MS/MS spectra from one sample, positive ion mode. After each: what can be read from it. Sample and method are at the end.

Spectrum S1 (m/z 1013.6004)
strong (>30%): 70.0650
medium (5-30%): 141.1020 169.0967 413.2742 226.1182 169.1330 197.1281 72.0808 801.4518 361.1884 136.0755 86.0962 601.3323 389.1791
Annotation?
Low-mass fragments fit 169.1330 C9H17N2O+, 169.0967 C8H13N2O2+, 141.1020 C7H13N2O+, 136.0755 C8H10NO+, 86.0962 C5H12N+, 72.0808 C4H10N+, 70.0650 C4H8N+. Elutes at 4.6 min.

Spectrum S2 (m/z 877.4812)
strong (>30%): 70.0650 [C4H8N+] 169.0968 [C8H13N2O2+] 141.1020 [C7H13N2O+] 240.1336 [C11H18N3O3+]
medium (5-30%): 615.3470 86.0962 [C5H12N+] 403.1962 263.1386 [C14H19N2O3+] 665.3282 136.0755 [C8H10NO+] 502.2632 72.0806 [C4H10N+] 452.2863 375.2031
Annotation?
Likely formula C45H64N8O10 ([M+H]+, ion C45H65N8O10+). Elutes at 4.6 min.

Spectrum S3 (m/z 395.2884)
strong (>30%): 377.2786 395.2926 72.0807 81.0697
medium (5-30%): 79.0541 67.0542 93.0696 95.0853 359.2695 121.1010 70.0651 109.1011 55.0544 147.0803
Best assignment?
Ranked ion formulas (unconfirmed): C22H39N2O4+, score 0.89. Top candidate: [M+H]+ of C22H38N2O4. Assuming C22H39N2O4+: main product ions: 377.2786 C22H37N2O3+, 359.2695 C22H35N2O2+, 147.0803 C10H11O+, 121.1010 C9H13+, 109.1011 C8H13+, 95.0853 C7H11+, 93.0696 C7H9+, 81.0697 C6H9+, 79.0541 C6H7+, 72.0807 C4H10N+, 70.0651 C4H8N+, 67.0542 C5H7+, 55.0544 C4H7+. Mass differences fit H2O to 377.2786. Elutes at 4.6 min.

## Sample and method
Source: Mus musculus
MS platform: Q Exactive
Study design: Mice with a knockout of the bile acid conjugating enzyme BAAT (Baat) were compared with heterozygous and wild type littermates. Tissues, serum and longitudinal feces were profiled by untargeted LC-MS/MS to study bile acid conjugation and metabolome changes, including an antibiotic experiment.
This injection: material: feces; extract: 70% methanol
Study: BAAT knockout mouse metabolome
Tags: Mouse, bile acid, BAAT
